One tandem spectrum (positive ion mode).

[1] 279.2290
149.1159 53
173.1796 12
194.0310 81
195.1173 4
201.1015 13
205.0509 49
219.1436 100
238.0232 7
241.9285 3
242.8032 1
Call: Ion formula probably C16H32NaO2+. Much of the strong signal is not assigned to this ion. Eluted at 2847 s.

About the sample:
Sample metadata: run type: blank; method: positive mode, ion trap
Title: C.lacinia e T. diversifolia
Tags: LC-MS, Chlosyne lacinia, Tithonia diversifolia
Accession: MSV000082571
